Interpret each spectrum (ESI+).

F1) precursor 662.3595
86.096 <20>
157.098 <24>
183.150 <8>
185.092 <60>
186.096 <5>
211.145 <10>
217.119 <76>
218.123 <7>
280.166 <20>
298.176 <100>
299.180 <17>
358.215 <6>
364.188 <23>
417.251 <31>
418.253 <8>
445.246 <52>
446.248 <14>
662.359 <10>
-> Small ions: 157.098 C7H13N2O2+, 86.096 C5H12N+. Formula: undetermined. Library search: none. RT = 3.6 min

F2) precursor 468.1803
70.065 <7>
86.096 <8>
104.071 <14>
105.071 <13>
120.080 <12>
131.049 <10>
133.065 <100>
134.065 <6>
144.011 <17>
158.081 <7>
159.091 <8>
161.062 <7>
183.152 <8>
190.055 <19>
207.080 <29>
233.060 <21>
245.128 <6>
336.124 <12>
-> Small ions: 120.080 C8H10N+, 104.071 C4H10NO2+, 86.096 C5H12N+, 70.065 C4H8N+. Formula: undetermined. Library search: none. RT = 3.6 min

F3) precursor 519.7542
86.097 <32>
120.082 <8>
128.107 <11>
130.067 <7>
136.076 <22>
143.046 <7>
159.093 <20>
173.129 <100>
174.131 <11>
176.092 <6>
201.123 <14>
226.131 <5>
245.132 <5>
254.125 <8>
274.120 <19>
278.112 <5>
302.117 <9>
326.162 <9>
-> Small ions: 173.129 C8H17N2O2+, 143.046 C5H7N2O3+, 136.076 C8H10NO+, 86.097 C5H12N+. Formula: undetermined. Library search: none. RT = 3.6 min

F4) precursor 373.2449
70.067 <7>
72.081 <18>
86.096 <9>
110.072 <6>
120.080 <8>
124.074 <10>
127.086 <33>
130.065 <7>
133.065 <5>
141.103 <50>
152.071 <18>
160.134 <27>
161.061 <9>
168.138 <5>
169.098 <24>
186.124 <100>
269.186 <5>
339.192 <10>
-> Small ions: 169.098 C8H13N2O2+, 168.138 C10H18NO+, 160.134 C8H18NO2+, 152.071 C8H10NO2+, 141.103 C7H13N2O+, 130.065 C9H8N+, 86.096 C5H12N+, 72.081 C4H10N+. Tentative formulas, best first: C17H33N4O5+ (score 0.27, explains 85%). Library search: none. RT = 3.6 min

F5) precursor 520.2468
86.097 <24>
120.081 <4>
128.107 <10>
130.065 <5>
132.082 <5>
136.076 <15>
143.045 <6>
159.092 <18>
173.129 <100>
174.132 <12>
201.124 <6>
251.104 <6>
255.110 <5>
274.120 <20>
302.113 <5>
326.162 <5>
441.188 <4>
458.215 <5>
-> Small ions: 173.129 C8H17N2O2+, 159.092 C10H11N2+, 143.045 C5H7N2O3+, 136.076 C8H10NO+, 132.082 C9H10N+, 130.065 C9H8N+, 128.107 C7H14NO+, 86.097 C5H12N+. Formula: undetermined. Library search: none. RT = 3.7 min

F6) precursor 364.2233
72.082 <7>
86.096 <8> = C5H12N+
104.052 <5>
120.081 <100> = C8H10N+
121.084 <9>
130.068 <7>
143.118 <24> = C7H15N2O+
146.119 <13>
160.133 <13> = C8H18NO2+
171.116 <4>
191.115 <4>
194.117 <29> = C11H16NO2+
196.050 <3>
198.053 <3>
214.051 <9>
215.053 <15>
231.172 <3>
241.069 <4>
-> Likely formula C19H29N3O4 ([M+H]+, ion C19H30N3O4+). This scan alone may not settle the call. RT = 3.9 min

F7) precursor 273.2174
86.097 <100> = C5H12N+
87.100 <7>
142.032 <13>
160.134 <50> = C8H18NO2+
-> Likely formula C14H28N2O3 ([M+H]+, ion C14H29N2O3+). Class: Carboxylic acids and derivatives. RT = 3.9 min

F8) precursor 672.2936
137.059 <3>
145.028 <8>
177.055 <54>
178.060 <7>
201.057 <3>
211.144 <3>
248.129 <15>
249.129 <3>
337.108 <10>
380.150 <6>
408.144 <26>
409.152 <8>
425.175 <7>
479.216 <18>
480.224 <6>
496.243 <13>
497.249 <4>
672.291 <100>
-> Tentative formulas, best first: C32H47N3NaO9S+ (score 0.09, explains 100%). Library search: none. RT = 3.9 min

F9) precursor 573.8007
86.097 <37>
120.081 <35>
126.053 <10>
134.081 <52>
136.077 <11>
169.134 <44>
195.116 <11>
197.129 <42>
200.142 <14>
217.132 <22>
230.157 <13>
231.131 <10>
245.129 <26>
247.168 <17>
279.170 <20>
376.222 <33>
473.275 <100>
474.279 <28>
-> Small ions: 169.134 C9H17N2O+, 136.077 C8H10NO+, 134.081 C5H12NO3+, 120.081 C8H10N+, 86.097 C5H12N+. Formula: undetermined. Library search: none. RT = 4.0 min

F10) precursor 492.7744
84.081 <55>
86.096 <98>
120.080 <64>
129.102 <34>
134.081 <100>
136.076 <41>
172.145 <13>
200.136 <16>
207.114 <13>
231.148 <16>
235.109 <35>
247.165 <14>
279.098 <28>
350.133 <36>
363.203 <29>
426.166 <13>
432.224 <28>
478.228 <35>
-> Small ions: 136.076 C8H10NO+, 134.081 C5H12NO3+, 86.096 C5H12N+, 84.081 C5H10N+. Formula: undetermined. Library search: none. RT = 4.0 min

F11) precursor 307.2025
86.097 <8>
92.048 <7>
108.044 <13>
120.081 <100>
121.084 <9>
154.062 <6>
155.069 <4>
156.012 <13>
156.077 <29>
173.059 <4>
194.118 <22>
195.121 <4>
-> Small ions: 120.081 C8H10N+. Tentative formulas, best first: C17H27N2O3+ (score 0.10, explains 30%). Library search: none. RT = 4.0 min

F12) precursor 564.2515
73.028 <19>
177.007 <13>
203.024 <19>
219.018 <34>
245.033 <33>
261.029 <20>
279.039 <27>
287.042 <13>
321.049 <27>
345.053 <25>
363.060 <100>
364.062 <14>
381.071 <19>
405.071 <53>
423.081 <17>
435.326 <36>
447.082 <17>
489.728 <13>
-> Small ions: 73.028 C3H5O2+. Formula: undetermined. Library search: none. RT = 4.3 min

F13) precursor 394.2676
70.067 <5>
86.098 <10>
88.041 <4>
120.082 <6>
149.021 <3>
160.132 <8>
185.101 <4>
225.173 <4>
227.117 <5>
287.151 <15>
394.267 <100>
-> Composition C19H37N3NaO4+; not identified further. Another ion of the same compound would help confirm this. RT = 4.3 min

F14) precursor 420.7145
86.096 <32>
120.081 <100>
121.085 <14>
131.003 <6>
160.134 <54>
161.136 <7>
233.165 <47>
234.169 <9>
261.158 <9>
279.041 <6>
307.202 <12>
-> Small ions: 160.134 C8H18NO2+, 120.081 C8H10N+, 86.096 C5H12N+. Formula: undetermined. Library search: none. RT = 4.7 min

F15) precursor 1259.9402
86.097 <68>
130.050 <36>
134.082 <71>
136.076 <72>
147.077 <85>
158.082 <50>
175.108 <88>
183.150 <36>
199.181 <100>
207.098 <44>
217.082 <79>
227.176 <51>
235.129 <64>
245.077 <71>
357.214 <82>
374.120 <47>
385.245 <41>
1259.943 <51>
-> Small ions: 158.082 C7H12NO3+, 147.077 C5H11N2O3+, 136.076 C8H10NO+, 134.082 C5H12NO3+, 130.050 C5H8NO3+, 86.097 C5H12N+. Formula: undetermined. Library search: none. RT = 4.8 min

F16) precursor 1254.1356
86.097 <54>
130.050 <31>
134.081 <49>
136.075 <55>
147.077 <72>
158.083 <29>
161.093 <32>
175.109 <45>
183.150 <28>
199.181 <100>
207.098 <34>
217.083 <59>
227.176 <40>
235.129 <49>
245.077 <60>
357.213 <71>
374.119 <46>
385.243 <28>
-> Small ions: 147.077 C5H11N2O3+, 134.081 C5H12NO3+, 130.050 C5H8NO3+, 86.097 C5H12N+. Formula: undetermined. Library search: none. RT = 4.8 min

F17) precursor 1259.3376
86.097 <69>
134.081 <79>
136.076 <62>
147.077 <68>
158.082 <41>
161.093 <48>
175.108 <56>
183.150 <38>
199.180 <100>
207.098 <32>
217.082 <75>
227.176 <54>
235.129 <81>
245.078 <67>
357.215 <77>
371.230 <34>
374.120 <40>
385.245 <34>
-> Small ions: 147.077 C5H11N2O3+, 136.076 C8H10NO+, 86.097 C5H12N+. Formula: undetermined. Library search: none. RT = 4.8 min

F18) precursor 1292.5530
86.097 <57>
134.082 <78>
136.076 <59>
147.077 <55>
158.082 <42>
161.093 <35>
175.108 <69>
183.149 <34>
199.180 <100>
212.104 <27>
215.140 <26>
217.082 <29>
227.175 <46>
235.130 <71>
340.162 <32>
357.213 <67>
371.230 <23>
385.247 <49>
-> Small ions: 161.093 C6H13N2O3+, 158.082 C7H12NO3+, 136.076 C8H10NO+, 86.097 C5H12N+. Formula: undetermined. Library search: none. RT = 4.8 min

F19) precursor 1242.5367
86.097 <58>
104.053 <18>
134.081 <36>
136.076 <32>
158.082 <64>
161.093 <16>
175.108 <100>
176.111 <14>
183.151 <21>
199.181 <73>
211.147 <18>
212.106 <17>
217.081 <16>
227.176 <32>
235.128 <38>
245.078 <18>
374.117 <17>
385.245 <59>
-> Small ions: 158.082 C7H12NO3+, 136.076 C8H10NO+, 134.081 C5H12NO3+, 86.097 C5H12N+. Formula: undetermined. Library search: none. RT = 4.8 min

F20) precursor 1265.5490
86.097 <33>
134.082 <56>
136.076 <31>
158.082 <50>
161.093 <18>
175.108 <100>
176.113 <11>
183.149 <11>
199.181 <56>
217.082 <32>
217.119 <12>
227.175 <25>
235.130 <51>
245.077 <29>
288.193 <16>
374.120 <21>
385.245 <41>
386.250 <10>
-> Small ions: 161.093 C6H13N2O3+, 158.082 C7H12NO3+, 136.076 C8H10NO+, 134.082 C5H12NO3+, 86.097 C5H12N+. Formula: undetermined. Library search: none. RT = 4.8 min

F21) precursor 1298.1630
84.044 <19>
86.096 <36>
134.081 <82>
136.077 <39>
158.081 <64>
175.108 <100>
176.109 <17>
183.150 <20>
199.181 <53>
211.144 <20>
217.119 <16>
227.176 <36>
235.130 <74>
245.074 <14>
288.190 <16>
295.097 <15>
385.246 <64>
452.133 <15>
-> Small ions: 134.081 C5H12NO3+, 86.096 C5H12N+, 84.044 C4H6NO+. Formula: undetermined. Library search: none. RT = 4.8 min

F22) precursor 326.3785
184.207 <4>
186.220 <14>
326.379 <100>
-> Composition C22H48N+; not identified further. This scan alone may not settle the call. RT = 7.5 min

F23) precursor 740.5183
120.965 <20>
164.007 <48>
184.074 <31>
263.240 <10>
306.281 <30>
337.275 <8> = C21H37O3+
575.509 <31>
576.509 <13>
597.482 <37>
598.487 <16>
599.503 <89> = C37H68NaO4+
600.509 <31>
601.523 <100>
602.519 <23>
603.541 <8>
695.465 <34> = C37H69NaO8P+
696.463 <12>
738.508 <34>
-> Best ion formula, uncertain: C39H76NNaO8P+. Another ion of the same compound would help confirm this. RT = 8.3 min

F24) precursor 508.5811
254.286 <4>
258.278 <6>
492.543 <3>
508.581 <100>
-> Best ion formula, uncertain: C35H74N+. This scan alone may not settle the call. RT = 10.0 min

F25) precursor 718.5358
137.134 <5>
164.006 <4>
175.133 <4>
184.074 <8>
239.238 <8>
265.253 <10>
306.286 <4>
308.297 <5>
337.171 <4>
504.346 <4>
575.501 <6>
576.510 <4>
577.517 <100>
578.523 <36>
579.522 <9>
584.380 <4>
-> Composition C39H77NO8P+; not identified further. This scan alone may not settle the call. RT = 10.1 min

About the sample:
Source given for the study: food metagenome
Mass spectrometer: maXis
Preparation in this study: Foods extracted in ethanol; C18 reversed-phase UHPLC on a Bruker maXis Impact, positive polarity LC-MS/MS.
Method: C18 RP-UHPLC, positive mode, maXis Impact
Extract: ethanol
Material: food
Dose: 10x dilution
Data set: FOOD Project - Plate 1
Keywords: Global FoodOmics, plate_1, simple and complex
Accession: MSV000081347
